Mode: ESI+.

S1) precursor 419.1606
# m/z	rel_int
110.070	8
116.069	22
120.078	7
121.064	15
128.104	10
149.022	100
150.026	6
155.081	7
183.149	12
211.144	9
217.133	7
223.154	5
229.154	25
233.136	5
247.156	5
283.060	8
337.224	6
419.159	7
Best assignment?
Likely formula C19H28N2O5S ([M+Na]+, ion C19H28N2NaO5S+). This ion alone may not settle the call. (p = 0.71). RT 374 s.
Peaks: 419.159 C19H28N2NaO5S+ (precursor) | 223.154 C10H23O5+ | 183.149 C10H19N2O+ | 149.022 C8H5O3+ | 121.064 C8H9O+ | 120.078 C6H11NNa+ | 116.069 C5H10NO2+

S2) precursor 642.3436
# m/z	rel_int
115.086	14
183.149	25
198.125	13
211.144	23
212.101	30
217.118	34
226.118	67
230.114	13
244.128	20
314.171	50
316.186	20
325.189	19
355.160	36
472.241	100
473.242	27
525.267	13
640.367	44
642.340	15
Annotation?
Likely formula C28H47N7O10 ([M+H]+, ion C28H48N7O10+). This scan alone may not settle the call. (p = 0.80). RT 261 s.
Peaks: 642.340 C28H48N7O10+ (precursor) | 325.189 C20H25N2O2+ | 226.118 C10H16N3O3+ | 212.101 C9H14N3O3+ | 211.144 C11H19N2O2+ | 198.125 C14H16N+ | 183.149 C10H19N2O+ | 115.086 C5H11N2O+

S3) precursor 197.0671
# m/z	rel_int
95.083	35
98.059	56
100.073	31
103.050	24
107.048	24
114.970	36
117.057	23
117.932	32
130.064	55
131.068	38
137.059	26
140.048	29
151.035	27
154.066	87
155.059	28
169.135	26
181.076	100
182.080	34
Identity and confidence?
No formula scored well. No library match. RT 218 s.

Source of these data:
Sample origin: Xenorhabdus
MS platform: impact
Preparation in this study: Bacterial culture extracts analysed by UPLC-HRMS on a Bruker impact QTOF instrument.
Study: Xenorhabdus Photorhabdus GoetheUni
Keywords: Xenorhabdus, Photorhabus
